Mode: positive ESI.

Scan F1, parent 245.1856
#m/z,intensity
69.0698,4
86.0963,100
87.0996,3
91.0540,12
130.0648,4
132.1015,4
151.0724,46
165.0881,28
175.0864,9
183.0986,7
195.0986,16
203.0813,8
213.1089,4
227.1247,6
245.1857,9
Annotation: Tentatively H-Leu-Ile-OH, CCC(C)C(NC(=O)C(N)CC(C)C)C(=O)O or a related isomer (C12H24N2O3, [M+H]+). Elutes at 1.6 min.
Fragment ions: 86.0963: C5H12N+ | 91.0540: C7H7+ | 245.1857: C12H25N2O3+ (precursor)
Chance of each structure for C12H24N2O3 [M+H]+: Isoleucylisoleucine, CCC(C)C(N)C(=O)NC(C(=O)O)C(C)CC, p=0.09 | H-Leu-Ile-OH, CCC(C)C(NC(=O)C(N)CC(C)C)C(=O)O, p=0.08 | Leucylleucine, CC(C)CC(N)C(=O)NC(CC(C)C)C(=O)O, p=0.07 | H-Ile-Leu-OH, CCC(C)C(N)C(=O)NC(CC(C)C)C(=O)O, p=0.05 | none of these, p=0.71

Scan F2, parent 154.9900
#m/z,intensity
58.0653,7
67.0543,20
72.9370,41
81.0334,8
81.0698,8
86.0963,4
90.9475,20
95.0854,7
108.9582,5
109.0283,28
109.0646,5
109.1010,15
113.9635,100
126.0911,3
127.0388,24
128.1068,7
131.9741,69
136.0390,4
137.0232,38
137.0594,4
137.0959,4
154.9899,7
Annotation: Likely iron adduct ion: FeC4H7N2O+. Elutes at 1.8 min.

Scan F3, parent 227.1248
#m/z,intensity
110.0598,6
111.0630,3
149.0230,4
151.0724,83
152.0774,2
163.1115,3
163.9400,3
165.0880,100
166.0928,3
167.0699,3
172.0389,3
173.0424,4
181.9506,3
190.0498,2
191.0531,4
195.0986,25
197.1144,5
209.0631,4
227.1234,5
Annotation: Mass differences fit CH4O to 195.0986. Elutes at 1.7 min.

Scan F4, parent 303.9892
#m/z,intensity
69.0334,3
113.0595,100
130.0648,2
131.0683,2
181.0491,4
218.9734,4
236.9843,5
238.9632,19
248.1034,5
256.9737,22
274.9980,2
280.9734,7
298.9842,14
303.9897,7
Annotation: Ion formula probably C13H9Cl2NNaO2+. This ion alone may not settle the call. Elutes at 1.7 min.

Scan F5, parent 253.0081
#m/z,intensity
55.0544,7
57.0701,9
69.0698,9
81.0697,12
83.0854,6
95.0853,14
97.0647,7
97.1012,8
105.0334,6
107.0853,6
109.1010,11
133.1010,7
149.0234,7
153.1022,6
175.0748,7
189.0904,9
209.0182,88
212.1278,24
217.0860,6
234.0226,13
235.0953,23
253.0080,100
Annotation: Ion formula probably C5H11NaO8P+. The call may need more than this one scan. Elutes at 1.7 min.

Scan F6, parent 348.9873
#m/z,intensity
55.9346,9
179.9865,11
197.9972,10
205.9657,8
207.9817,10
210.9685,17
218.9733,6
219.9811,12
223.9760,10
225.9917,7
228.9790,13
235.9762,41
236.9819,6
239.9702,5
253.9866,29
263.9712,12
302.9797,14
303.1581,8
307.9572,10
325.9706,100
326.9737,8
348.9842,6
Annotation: Likely inorganic or metal-containing ion. Elutes at 1.7 min.

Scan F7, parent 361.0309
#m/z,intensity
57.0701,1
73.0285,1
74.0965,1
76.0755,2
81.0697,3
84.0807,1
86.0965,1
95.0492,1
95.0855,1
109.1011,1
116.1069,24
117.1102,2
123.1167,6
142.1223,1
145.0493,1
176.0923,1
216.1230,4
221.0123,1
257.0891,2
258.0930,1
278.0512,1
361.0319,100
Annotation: Small ions: 123.1167 C9H15+, 116.1069 C6H14NO+, 84.0807 C5H10N+, 81.0697 C6H9+, 76.0755 C3H10NO+. Elutes at 1.8 min.

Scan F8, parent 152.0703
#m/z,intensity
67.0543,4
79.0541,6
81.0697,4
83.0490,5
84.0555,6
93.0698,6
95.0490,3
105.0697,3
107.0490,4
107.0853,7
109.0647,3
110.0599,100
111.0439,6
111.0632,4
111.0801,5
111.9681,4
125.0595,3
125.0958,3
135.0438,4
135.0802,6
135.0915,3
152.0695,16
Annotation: Tentatively Acetaminophen, CC(=O)Nc1ccc(O)cc1 (C8H9NO2, [M+H]+). Elutes at 1.7 min.
Fragment ions: 79.0541: C6H7+ (C2H3NO2 lost) | 83.0490: C5H7O+ (C3H3NO lost) | 93.0698: C7H9+ (CHNO2 lost) | 110.0599: C6H8NO+ (C2H2O lost) | 111.0439: C6H7O2+ (C2H3N lost) | 135.0438: C8H7O2+ (NH3 lost) | 152.0695: C8H10NO2+ (precursor)
Chance of each structure for C8H9NO2 [M+H]+: Acetaminophen, CC(=O)Nc1ccc(O)cc1, p=0.51 | 3-Acetamidophenol, CC(=O)Nc1cccc(O)c1, p=0.13 | N-(6-oxocyclohexa-1,4-dien-1-yl)acetamide, CC(=O)NC1=CCC=CC1=O, p=0.03 | none of these, p=0.33

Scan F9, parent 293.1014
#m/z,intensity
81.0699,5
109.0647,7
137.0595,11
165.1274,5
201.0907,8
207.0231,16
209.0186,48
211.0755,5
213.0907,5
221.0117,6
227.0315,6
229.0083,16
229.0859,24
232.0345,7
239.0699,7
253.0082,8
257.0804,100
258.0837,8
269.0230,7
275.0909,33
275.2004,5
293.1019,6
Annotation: Tentatively Altenuene, COc1cc(O)c2c(c1)C1=CC(O)C(O)CC1(C)OC2=O (C15H16O6, [M+H]+). Elutes at 1.6 min.
Fragment ions: 81.0699: C6H9+ | 109.0647: C7H9O+ | 137.0595: C8H9O2+ | 201.0907: C13H13O2+ (C2H4O4 lost) | 211.0755: C14H11O2+ (CH6O4 lost) | 213.0907: C14H13O2+ (CH4O4 lost) | 229.0859: C14H13O3+ (CH2O2 + H2O lost) | 239.0699: C15H11O3+ (3 H2O lost) | 257.0804: C15H13O4+ (2 H2O lost) | 275.0909: C15H15O5+ (H2O lost) | 293.1019: C15H17O6+ (precursor)
Chance of each structure for C15H16O6 [M+H]+: Altenuene, COc1cc(O)c2c(c1)C1=CC(O)C(O)CC1(C)OC2=O, p=0.61 | none of these, p=0.39

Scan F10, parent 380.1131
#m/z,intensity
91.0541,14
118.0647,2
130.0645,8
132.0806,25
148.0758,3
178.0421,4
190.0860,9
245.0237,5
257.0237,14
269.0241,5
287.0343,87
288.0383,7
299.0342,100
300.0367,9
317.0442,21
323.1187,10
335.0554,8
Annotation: Small ions: 132.0806 C9H10N+, 130.0645 C9H8N+, 91.0541 C7H7+. Tentative formulas, best first: C16H23NNaO6S+ (82% of fragment height). Elutes at 1.7 min.

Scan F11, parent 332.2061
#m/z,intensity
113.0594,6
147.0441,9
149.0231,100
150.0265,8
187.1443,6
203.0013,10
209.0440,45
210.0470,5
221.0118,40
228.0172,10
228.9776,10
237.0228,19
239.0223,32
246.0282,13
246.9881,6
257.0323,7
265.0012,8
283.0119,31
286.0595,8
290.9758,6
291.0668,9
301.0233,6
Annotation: Ion formula probably C16H30NO6+. This scan alone may not settle the call. Some main peaks are unassigned, so the spectrum may be mixed. Elutes at 1.8 min.

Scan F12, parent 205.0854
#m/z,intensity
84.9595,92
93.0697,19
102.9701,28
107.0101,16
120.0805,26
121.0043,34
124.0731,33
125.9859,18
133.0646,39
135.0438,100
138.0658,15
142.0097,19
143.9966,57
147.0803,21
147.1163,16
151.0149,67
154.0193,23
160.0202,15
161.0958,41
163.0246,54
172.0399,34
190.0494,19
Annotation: Mass differences fit CO2 to 161.0958. Small ions: 138.0658 C6H8N3O+, 93.0697 C7H9+. Elutes at 1.7 min.

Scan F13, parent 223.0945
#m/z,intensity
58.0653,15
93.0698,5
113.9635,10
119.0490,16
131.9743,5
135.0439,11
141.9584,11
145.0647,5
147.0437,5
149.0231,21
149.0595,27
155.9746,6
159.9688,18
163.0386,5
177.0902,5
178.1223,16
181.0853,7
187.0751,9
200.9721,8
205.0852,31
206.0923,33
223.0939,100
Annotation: Ion formula probably C10H16NaO4+. This ion alone may not settle the call. Elutes at 1.7 min.

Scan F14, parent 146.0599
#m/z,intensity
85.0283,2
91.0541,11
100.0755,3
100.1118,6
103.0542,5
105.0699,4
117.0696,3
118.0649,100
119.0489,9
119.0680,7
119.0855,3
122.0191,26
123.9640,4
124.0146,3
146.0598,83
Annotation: Ion formula probably C9H8NO+. Elutes at 1.8 min.
Fragment ions: 91.0541: C7H7+ (C2HNO lost) | 103.0542: C8H7+ (HNCO lost) | 118.0649: C8H8N+ (CO lost) | 119.0489: C8H7O+ (HCN lost) | 146.0598: C9H8NO+ (precursor)

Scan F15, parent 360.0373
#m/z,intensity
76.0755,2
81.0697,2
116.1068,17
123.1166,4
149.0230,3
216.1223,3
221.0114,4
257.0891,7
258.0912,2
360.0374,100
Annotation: Small ions: 123.1166 C9H15+, 116.1068 C6H14NO+, 81.0697 C6H9+, 76.0755 C3H10NO+. Tentative formulas, best first: C12H17ClNNaO6P+ (72% of fragment height). Elutes at 1.6 min.

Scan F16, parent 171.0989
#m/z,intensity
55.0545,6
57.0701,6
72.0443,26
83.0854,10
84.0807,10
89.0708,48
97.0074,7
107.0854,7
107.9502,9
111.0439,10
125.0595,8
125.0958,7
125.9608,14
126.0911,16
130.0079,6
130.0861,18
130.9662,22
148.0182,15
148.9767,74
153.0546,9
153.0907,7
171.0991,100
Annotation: Small ions: 130.0861 C6H12NO2+, 126.0911 C7H12NO+, 125.0595 C7H9O2+, 111.0439 C6H7O2+, 57.0701 C4H9+. Elutes at 1.7 min.

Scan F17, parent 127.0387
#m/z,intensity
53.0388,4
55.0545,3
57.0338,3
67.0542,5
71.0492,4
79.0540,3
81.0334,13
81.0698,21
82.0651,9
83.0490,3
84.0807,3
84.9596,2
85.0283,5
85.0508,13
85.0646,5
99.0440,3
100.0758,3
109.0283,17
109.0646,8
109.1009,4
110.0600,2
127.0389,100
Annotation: Mass differences fit H2O to 109.0283, C2H2O to 85.0283, CH2O2 to 81.0334, C2H2O3 to 53.0388. Small ions: 109.0283 C6H5O2+, 99.0440 C5H7O2+, 85.0283 C4H5O2+, 83.0490 C5H7O+, 81.0334 C5H5O+, 79.0540 C6H7+, 71.0492 C4H7O+, 67.0542 C5H7+, 57.0338 C3H5O+, 55.0545 C4H7+, 53.0388 C4H5+. Elutes at 1.6 min.

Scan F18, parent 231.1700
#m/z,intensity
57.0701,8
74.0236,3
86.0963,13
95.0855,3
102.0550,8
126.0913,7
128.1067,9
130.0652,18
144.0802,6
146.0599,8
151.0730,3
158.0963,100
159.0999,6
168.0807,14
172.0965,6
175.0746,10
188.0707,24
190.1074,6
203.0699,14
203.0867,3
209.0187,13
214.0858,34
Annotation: Ion formula probably C11H23N2O3+. This scan alone may not settle the call. Some main peaks are unassigned, so the spectrum may be mixed. Elutes at 1.8 min.

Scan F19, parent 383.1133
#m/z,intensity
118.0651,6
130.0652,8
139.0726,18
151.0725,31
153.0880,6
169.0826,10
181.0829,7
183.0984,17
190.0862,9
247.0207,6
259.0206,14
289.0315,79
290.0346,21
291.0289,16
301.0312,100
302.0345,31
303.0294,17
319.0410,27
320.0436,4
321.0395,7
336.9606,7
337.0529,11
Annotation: Small ions: 130.0652 C9H8N+, 118.0651 C8H8N+. Elutes at 1.8 min.

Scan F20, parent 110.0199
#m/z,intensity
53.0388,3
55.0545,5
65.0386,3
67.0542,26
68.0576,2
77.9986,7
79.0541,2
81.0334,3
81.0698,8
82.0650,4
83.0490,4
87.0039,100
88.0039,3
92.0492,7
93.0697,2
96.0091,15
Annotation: Not annotated. Elutes at 1.7 min.

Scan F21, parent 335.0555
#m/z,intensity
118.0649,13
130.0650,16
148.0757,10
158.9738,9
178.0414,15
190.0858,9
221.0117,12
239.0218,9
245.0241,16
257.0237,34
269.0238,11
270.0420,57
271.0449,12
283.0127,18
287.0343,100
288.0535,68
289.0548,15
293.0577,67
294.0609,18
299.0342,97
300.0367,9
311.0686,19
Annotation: Likely formula C13H16Cl2N2O4 ([M+H]+, ion C13H17Cl2N2O4+). Likely class: Benzene and substituted derivatives. Elutes at 1.8 min.
Fragment ions: 118.0649: C8H8N+ | 130.0650: C9H8N+ | 148.0757: C9H10NO+ | 178.0414: C10H9ClN+ | 190.0858: C11H12NO2+ | 221.0117: C10H6ClN2O2+ | 239.0218: C10H8ClN2O3+ (C3H9ClO lost) | 245.0241: C10H11Cl2N2O+ (C3H6O3 lost) | 257.0237: C11H11Cl2N2O+ (C2H6O3 lost) | 269.0238: C12H11Cl2N2O+ (CH6O3 lost) | 287.0343: C12H13Cl2N2O2+ (CH4O2 lost) | 293.0577: C12H17Cl2NO3+• | 299.0342: C13H13Cl2N2O2+ (2 H2O lost)
Chance of each structure for C13H16Cl2N2O4 [M+H]+: CC(=O)Nc1ccc(C(O)C(CO)NC(=O)C(Cl)Cl)cc1, p=0.50 | none of these, p=0.50

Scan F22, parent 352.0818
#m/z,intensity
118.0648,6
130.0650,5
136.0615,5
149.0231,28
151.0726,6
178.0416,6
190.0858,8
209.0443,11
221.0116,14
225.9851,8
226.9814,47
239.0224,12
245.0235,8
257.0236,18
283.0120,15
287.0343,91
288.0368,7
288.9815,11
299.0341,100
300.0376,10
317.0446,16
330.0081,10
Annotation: Tentatively CC(=O)Nc1ccc(C(O)C(CO)NC(=O)C(Cl)Cl)cc1 or a related isomer (C13H16Cl2N2O4, [M+NH4]+). Elutes at 1.7 min.
Fragment ions: 118.0648: C8H8N+ | 130.0650: C9H8N+ | 149.0231: C8H5O3+ | 178.0416: C10H9ClN+ | 190.0858: C11H12NO2+ | 221.0116: C7H9Cl2N3O+• | 239.0224: C9H13Cl2O3+ | 245.0235: C10H11Cl2N2O+ | 257.0236: C11H11Cl2N2O+ (C2H9NO3 lost) | 283.0120: C8H11Cl2N3O4+• | 287.0343: C12H13Cl2N2O2+ (CH7NO2 lost) | 299.0341: C13H13Cl2N2O2+ (2 H2O + NH3 lost) | 317.0446: C13H15Cl2N2O3+ (H2O + NH3 lost)
Chance of each structure for C13H16Cl2N2O4 [M+NH4]+: CC(=O)Nc1ccc(C(O)C(CO)NC(=O)C(Cl)Cl)cc1, p=0.38 | none of these, p=0.62

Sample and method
Organism: Alternaria
Acquired on: Q Exactive
Preparation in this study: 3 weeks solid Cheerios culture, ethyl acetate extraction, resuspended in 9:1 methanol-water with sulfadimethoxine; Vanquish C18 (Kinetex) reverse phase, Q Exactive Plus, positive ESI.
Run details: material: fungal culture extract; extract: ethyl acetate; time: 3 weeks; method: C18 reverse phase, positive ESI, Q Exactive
Dataset: Chemical and Genetic Fungal Diversity
Accession: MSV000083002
